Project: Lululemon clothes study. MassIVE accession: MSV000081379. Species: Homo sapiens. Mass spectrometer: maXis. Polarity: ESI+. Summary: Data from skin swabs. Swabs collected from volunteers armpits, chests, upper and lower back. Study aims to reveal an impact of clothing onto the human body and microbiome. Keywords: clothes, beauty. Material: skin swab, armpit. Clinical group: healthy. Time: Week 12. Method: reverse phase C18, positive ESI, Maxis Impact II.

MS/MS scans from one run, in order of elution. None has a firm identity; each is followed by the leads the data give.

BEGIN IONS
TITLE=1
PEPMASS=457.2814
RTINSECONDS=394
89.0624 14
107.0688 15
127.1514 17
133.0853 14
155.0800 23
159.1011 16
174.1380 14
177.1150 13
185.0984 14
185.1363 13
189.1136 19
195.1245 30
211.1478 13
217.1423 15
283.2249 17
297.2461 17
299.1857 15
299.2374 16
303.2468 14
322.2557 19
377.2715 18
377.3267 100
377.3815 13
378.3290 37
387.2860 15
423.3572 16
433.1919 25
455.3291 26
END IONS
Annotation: Neutral losses: SO3 to 377.3267. Low-mass fragments fit 107.0688 C4H11O3+. No formula scored well. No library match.

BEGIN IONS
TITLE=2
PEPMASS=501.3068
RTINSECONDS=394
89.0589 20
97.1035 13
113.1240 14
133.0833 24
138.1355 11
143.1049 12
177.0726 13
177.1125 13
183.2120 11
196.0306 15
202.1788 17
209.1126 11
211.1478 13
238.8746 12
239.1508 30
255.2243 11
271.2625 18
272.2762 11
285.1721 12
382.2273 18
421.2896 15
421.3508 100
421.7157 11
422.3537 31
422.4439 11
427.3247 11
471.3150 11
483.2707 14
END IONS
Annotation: Neutral losses: SO3 to 421.3508. Low-mass fragments fit 89.0589 C4H9O2+. Commonly read as 89.0589 (polyethylene glycol unit), though other structures fit. No formula scored well. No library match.

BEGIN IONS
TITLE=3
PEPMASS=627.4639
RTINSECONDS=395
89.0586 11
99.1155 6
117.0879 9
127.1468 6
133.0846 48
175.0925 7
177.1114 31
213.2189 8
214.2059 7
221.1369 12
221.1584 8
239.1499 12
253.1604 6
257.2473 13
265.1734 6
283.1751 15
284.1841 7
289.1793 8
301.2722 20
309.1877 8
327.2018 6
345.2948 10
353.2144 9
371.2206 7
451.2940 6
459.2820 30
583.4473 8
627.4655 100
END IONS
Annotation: Likely CCCCCCCCCCCCOCCOCCOCCOCCOCCOCCOCCOCCOCCOCCO or a close isomer (C32H66O11, [M+H]+).
Peak assignments: 627.4655 C32H67O11+ precursor | 583.4473 C30H63O10+ loss of C2H4O | 459.2820 C20H43O11+ loss of C12H24 | 353.2144 C16H33O8+ | 327.2018 C14H31O8+ | 301.2722 C18H37O3+ | 289.1793 C18H25O3+ | 283.1751 C12H27O7+ | 257.2473 C16H33O2+ | 253.1604 C18H21O+ | 239.1499 C10H23O6+ | 221.1369 C10H21O5+ | 213.2189 C14H29O+ | 177.1114 C8H17O4+ | 133.0846 C6H13O3+ | 127.1468 C9H19+ | 99.1155 C7H15+ | 89.0586 C4H9O2+
Chance of each structure for C32H66O11 [M+H]+: CCCCCCCCCCCCOCCOCCOCCOCCOCCOCCOCCOCCOCCOCCO: 71% | something else: 29%

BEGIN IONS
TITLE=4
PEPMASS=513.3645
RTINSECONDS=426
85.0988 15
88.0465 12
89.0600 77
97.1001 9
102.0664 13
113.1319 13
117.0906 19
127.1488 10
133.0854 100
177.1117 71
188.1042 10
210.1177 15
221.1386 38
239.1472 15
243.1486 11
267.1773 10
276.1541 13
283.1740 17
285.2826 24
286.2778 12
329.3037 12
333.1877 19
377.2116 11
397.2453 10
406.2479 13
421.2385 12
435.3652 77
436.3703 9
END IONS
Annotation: Low-mass fragments fit 127.1488 C9H19+, 113.1319 C8H17+, 97.1001 C7H13+, 89.0600 C4H9O2+. Commonly read as 89.0600 (polyethylene glycol unit), though other structures fit. No formula scored well. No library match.

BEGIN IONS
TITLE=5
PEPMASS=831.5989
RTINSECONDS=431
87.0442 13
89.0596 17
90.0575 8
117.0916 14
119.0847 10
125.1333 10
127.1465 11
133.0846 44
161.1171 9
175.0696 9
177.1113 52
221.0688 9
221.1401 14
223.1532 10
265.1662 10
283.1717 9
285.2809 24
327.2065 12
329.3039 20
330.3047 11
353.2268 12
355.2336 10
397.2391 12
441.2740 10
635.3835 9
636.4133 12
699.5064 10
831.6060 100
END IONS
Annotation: Low-mass fragments fit 127.1465 C9H19+, 125.1333 C9H17+, 89.0596 C4H9O2+, 87.0442 C4H7O2+. Commonly read as 89.0596 (polyethylene glycol unit), though other structures fit. No formula scored well. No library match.

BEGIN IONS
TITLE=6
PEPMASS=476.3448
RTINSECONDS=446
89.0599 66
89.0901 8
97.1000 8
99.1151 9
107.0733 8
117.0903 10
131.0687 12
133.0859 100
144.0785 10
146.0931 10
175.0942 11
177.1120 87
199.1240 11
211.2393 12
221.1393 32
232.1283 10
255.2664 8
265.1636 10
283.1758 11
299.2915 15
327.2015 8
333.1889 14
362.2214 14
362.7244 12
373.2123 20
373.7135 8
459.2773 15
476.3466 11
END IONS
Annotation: Low-mass fragments fit 99.1151 C7H15+, 97.1000 C7H13+, 89.0599 C4H9O2+. Commonly read as 89.0599 (polyethylene glycol unit), though other structures fit. No formula scored well. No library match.

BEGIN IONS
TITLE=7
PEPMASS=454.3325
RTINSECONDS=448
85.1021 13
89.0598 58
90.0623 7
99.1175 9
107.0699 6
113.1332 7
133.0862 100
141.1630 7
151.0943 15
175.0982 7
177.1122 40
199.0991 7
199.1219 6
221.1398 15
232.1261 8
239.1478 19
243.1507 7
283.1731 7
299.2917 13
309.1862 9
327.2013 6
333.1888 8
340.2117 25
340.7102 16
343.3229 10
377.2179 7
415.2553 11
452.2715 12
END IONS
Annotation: Low-mass fragments fit 141.1630 C10H21+, 113.1332 C8H17+, 107.0699 C4H11O3+, 99.1175 C7H15+, 89.0598 C4H9O2+, 85.1021 C6H13+. Commonly read as 89.0598 (polyethylene glycol unit), though other structures fit. No formula scored well. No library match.

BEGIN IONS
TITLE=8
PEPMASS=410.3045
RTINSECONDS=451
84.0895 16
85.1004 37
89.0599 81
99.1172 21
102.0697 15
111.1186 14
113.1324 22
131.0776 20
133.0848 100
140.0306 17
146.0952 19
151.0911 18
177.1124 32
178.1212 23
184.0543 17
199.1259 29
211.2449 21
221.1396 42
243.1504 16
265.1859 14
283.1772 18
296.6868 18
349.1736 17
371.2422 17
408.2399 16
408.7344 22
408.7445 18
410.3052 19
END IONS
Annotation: Low-mass fragments fit 113.1324 C8H17+, 111.1186 C8H15+, 99.1172 C7H15+, 89.0599 C4H9O2+, 85.1004 C6H13+. Commonly read as 89.0599 (polyethylene glycol unit), though other structures fit. No formula scored well. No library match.

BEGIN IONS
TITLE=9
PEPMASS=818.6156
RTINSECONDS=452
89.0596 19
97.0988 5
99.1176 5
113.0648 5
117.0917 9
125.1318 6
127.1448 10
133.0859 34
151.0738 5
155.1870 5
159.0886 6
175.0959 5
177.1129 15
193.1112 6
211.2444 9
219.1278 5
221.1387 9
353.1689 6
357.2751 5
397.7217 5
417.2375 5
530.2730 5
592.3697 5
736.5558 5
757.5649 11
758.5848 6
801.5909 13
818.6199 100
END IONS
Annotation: Neutral losses: NH3 to 801.5909. Low-mass fragments fit 125.1318 C9H17+, 99.1176 C7H15+, 89.0596 C4H9O2+. Commonly read as 89.0596 (polyethylene glycol unit), though other structures fit. No formula scored well. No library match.

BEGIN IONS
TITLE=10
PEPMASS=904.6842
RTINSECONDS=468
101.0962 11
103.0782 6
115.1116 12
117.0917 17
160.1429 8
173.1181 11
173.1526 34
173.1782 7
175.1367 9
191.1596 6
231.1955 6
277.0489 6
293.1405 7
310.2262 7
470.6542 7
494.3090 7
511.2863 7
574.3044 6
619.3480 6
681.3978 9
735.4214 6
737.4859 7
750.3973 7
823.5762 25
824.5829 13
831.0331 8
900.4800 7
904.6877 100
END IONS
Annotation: Low-mass fragments fit 173.1782 C8H21N4+, 160.1429 C7H18N3O+. No formula scored well. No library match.

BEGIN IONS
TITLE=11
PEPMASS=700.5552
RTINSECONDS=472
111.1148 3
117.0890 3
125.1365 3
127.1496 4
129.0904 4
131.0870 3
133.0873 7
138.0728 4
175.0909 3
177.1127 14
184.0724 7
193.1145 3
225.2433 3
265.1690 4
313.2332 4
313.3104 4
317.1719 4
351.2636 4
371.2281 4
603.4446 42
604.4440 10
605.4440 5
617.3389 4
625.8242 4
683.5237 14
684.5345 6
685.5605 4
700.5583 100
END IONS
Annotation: Tentative composition C36H78NO11+. A better scan would help confirm this.

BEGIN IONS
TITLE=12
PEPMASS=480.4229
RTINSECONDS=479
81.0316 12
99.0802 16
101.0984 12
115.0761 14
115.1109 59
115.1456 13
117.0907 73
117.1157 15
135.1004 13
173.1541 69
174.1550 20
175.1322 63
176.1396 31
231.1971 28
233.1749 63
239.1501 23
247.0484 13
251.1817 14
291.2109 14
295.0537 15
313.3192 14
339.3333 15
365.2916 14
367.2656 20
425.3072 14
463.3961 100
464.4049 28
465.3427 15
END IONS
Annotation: Neutral losses: NH3 to 463.3961. Low-mass fragments fit 135.1004 C6H15O3+. No formula scored well. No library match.

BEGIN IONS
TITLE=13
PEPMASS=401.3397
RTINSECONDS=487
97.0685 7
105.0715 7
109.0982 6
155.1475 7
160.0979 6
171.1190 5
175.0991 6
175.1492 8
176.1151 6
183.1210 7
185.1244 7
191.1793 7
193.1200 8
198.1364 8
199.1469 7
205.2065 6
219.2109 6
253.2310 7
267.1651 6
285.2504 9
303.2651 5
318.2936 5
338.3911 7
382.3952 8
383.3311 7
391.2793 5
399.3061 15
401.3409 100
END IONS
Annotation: Tentative composition C27H45O2+.

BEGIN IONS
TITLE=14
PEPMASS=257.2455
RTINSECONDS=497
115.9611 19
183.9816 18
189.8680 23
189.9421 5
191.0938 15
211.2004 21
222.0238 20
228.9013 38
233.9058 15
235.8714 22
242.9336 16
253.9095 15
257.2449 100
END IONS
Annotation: Tentative composition C16H33O2+. A better scan would help confirm this.

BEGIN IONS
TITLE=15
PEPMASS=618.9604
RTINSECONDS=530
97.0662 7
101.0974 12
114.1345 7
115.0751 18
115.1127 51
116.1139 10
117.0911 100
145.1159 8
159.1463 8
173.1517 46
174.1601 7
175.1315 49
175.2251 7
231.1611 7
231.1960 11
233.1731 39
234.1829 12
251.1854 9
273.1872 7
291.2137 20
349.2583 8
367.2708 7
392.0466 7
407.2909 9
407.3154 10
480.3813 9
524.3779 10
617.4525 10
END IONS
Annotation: Low-mass fragments fit 174.1601 C8H20N3O+. No formula scored well. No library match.

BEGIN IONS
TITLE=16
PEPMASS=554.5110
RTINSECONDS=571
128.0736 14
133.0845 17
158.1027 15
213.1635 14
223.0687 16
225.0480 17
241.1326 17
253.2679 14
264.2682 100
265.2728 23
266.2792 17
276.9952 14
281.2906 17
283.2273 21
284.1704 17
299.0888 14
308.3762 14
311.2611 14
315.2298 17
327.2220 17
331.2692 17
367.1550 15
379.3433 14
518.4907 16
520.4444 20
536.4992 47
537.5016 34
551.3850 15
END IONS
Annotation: Probably Cer 34:1;O3, C34H67NO4, as [M+H]+. Much of the strong signal is not assigned to this ion.

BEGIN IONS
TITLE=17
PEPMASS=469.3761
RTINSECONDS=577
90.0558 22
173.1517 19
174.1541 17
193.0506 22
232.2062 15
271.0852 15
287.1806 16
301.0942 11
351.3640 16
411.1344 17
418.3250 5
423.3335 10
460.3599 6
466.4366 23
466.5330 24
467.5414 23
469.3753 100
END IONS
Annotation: Neutral losses: C2H6O to 423.3335. Low-mass fragments fit 90.0558 C3H8NO2+. No formula scored well. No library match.

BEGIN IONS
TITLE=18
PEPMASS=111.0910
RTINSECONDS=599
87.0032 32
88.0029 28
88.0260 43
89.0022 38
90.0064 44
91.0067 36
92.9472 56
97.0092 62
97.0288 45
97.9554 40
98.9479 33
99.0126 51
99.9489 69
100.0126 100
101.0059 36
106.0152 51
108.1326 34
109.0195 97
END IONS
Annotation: Tentative composition C6H11N2+. A better scan would help confirm this. Much of the strong signal is not assigned to this ion.

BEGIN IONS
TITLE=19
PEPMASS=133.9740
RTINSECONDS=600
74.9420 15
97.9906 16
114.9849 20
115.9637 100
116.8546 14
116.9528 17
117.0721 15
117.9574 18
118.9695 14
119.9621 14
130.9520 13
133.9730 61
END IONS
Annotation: Ion formula C3H4NOS2+; adduct and structure open. A better scan would help confirm this.
